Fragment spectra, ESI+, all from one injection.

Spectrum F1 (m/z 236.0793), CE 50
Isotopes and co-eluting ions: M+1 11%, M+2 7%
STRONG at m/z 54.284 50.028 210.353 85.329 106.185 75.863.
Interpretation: The ion is C9H15KN3O2+. Another ion of the same compound would help confirm this. Much of the strong signal is not assigned to this ion. Retention 10.4 min.

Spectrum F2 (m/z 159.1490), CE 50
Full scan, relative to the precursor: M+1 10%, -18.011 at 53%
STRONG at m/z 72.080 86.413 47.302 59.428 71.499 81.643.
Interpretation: The ion is C8H19N2O+. This scan alone may not settle the call. Much of the strong signal is not assigned to this ion. Retention 10.4 min.

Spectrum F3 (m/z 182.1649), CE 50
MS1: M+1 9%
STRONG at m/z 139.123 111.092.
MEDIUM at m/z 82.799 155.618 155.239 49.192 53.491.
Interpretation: The ion is C10H20N3+. Much of the strong signal is not assigned to this ion. Retention 10.4 min.

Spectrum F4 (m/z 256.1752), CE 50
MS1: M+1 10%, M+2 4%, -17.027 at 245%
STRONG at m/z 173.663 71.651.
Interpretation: Best ion formula, uncertain: C10H26NO6+. Another ion of the same compound would help confirm this. Much of the strong signal is not assigned to this ion. Retention 10.4 min.

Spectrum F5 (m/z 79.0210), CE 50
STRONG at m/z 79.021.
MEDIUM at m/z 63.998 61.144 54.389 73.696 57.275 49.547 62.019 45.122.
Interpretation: The ion is C2H7OS+. This scan alone may not settle the call. Retention 10.4 min.

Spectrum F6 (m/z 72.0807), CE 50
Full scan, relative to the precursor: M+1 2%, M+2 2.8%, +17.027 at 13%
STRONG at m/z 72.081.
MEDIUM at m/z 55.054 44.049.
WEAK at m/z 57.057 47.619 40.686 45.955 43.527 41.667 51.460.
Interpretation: Ion C4H10N+, likely [M+H]+ of C4H9N; structure open. Retention 10.4 min.
Peak assignments: 44.049 C2H6N+ (loss of C2H4); 55.054 C4H7+ (loss of NH3); 72.081 C4H10N+ precursor
Candidates, with the chance of each: Pyrrolidine, C1CCNC1 as [M+H]+, p=0.21; 1-amino-2-methylpropan-2-ol, CC(C)(O)CN as [M+H-H2O]+, p=0.05; other, p=0.74

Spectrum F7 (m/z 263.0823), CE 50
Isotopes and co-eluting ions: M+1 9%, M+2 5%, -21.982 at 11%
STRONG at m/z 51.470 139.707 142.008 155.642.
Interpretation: Best ion formula, uncertain: C8H20KN2O3S+. Another ion of the same compound would help confirm this. Much of the strong signal is not assigned to this ion. Retention 10.4 min.

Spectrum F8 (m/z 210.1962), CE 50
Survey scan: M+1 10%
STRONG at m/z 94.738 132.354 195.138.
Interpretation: Best ion formula, uncertain: C12H24N3+. This scan alone may not settle the call. Much of the strong signal is not assigned to this ion. Retention 10.4 min.

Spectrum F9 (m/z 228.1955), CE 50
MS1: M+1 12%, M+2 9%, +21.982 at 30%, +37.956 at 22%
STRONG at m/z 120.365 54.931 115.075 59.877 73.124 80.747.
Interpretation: The ion is C13H26NO2+. This scan alone may not settle the call. Much of the strong signal is not assigned to this ion. Retention 10.4 min.

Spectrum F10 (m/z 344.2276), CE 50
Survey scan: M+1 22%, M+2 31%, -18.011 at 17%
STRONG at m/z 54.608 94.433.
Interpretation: Best ion formula, uncertain: C14H34NO8+. This scan alone may not settle the call. Much of the strong signal is not assigned to this ion. Retention 10.4 min.

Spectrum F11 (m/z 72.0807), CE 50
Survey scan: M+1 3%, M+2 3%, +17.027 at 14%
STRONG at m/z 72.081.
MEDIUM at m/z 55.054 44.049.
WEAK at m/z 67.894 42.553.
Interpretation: Ion C4H10N+, likely [M+H]+ of C4H9N; structure open. Retention 10.3 min.
Peak assignments: 44.049 C2H6N+ (loss of C2H4); 55.054 C4H7+ (loss of NH3); 72.081 C4H10N+ precursor
Candidates for C4H9N [M+H]+, with the chance of each: Pyrrolidine, C1CCNC1, p=0.18; but-1-en-2-amine, C=C(N)CC, p=0.03; N-methylprop-1-en-2-amine, C=C(C)NC, p=0.03; other, p=0.76

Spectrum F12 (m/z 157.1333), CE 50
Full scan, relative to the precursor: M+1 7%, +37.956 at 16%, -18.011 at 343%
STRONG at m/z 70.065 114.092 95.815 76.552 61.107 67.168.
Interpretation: Ion C8H17N2O+, likely [M+H]+ of C8H16N2O; structure open. Much of the strong signal is not assigned to this ion. Retention 10.4 min.

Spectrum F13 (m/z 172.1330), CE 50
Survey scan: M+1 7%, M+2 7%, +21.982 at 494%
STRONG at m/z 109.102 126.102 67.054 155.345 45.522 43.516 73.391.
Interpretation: The ion is C9H18NO2+. Much of the strong signal is not assigned to this ion. Retention 10.3 min.

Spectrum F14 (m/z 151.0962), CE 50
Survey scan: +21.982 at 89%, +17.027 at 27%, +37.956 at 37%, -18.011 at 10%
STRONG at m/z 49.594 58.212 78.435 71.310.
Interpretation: The ion is C6H15O4+. This scan alone may not settle the call. Much of the strong signal is not assigned to this ion. Retention 10.4 min.

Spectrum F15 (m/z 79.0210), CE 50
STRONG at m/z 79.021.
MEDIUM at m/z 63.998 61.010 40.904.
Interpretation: Tentatively Dimethyl sulfoxide, C[S+](C)[O-] or a related isomer (C2H6OS, [M+H]+). Retention 10.3 min.
Peak assignments: 61.010 C2H5S+ (loss of H2O); 79.021 C2H7OS+ precursor
Candidates for C2H6OS [M+H]+, with the chance of each: Dimethyl sulfoxide, C[S+](C)[O-], p=0.43; 2-Mercaptoethanol, OCCS, p=0.10; 1-sulfanylethanol, CC(O)S, p=0.05; other, p=0.42

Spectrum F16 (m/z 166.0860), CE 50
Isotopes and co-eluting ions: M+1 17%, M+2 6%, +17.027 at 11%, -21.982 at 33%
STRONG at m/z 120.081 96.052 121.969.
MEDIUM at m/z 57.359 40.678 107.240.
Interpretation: Ion C9H12NO2+, likely [M+H]+ of C9H11NO2; structure open. Much of the strong signal is not assigned to this ion. Retention 10.4 min.

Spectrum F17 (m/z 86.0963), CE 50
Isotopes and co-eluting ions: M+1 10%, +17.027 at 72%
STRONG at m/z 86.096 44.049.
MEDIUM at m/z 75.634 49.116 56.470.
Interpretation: The ion is C5H12N+. This scan alone may not settle the call. Retention 10.3 min.

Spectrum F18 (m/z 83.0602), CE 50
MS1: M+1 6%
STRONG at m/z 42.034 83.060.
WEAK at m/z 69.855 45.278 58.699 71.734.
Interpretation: The ion is C4H7N2+. This scan alone may not settle the call. Retention 10.4 min.
Peak assignments: 42.034 C2H4N+ (loss of C2H3N); 83.060 C4H7N2+ precursor

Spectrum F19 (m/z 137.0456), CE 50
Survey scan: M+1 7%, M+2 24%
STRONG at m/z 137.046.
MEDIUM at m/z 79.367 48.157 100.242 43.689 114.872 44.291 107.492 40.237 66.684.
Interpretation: The ion is C5H5N4O+. This scan alone may not settle the call. Retention 10.4 min.

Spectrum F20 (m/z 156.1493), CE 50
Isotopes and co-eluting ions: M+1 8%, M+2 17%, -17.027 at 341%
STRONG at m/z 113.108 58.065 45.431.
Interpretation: Ion C8H18N3+, likely [M+H]+ of C8H17N3; structure open. Retention 10.4 min.
Peak assignments: 58.065 C3H8N+ (loss of C5H10N2); 113.108 C6H13N2+ (loss of C2H5N)

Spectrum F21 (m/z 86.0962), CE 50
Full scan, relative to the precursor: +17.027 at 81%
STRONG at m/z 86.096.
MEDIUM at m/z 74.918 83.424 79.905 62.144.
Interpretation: The ion is C5H12N+. This scan alone may not settle the call. Retention 10.4 min.

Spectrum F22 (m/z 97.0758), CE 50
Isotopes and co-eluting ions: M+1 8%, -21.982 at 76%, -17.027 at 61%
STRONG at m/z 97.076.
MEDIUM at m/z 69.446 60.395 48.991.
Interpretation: Best ion formula, uncertain: C5H9N2+. This scan alone may not settle the call. Retention 10.4 min.

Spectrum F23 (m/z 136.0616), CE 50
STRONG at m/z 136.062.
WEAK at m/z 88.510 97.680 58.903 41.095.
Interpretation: The ion is C5H6N5+. This scan alone may not settle the call. Retention 10.3 min.

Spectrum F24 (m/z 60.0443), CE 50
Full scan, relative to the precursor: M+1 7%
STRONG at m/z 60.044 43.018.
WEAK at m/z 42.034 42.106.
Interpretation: The ion is C2H6NO+. Class: Carboximidic acids and derivatives. Possibly formed in the source. Retention 10.3 min.
Peak assignments: 42.034 C2H4N+ (loss of H2O); 43.018 C2H3O+ (loss of NH3); 60.044 C2H6NO+ precursor

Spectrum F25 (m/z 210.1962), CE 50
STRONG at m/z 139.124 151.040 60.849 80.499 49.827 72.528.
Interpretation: Best ion formula, uncertain: C12H24N3+. Much of the strong signal is not assigned to this ion. The spectrum may be mixed. Retention 10.3 min.

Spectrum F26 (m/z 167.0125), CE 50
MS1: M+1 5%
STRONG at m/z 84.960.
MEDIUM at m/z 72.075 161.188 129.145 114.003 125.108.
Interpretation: Likely inorganic or metal-containing ion. This scan alone may not settle the call. Retention 10.4 min.

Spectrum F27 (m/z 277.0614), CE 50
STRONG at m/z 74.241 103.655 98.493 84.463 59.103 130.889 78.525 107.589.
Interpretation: The ion is C8H18KN2O4S+. Another ion of the same compound would help confirm this. Much of the strong signal is not assigned to this ion. The spectrum may be mixed. Retention 10.3 min.

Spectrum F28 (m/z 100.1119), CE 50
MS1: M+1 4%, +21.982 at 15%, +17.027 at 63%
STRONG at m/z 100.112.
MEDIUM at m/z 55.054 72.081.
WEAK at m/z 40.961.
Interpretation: Ion C6H14N+, likely [M+H]+ of C6H13N; structure open. Retention 10.4 min.
Peak assignments: 55.054 C4H7+ (loss of C2H7N); 72.081 C4H10N+ (loss of C2H4); 100.112 C6H14N+ precursor
Candidates for C6H13N [M+H]+, with the chance of each: Hexamethyleneimine, C1CCCNCC1, p=0.17; 2,3-dimethylcyclobutan-1-amine, CC1CC(N)C1C, p=0.05; 2,2-diethylaziridine, CCC1(CC)CN1, p=0.03; other, p=0.75

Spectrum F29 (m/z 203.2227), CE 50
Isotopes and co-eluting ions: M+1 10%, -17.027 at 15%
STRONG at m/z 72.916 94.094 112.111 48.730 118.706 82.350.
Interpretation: Best ion formula, uncertain: C10H27N4+. Much of the strong signal is not assigned to this ion. Retention 10.4 min.

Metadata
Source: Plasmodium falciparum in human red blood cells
MS platform: Thermo Orbitrap Exploris 240
Sample metadata: strain: PfD7-GFP; time: 12 h; health: infected; material: red blood cells; dose: 41 µM; chromatography: HILIC; Atlantis Premier BEH Z-HILIC (100 x 2.1mm, 1.7um)
Data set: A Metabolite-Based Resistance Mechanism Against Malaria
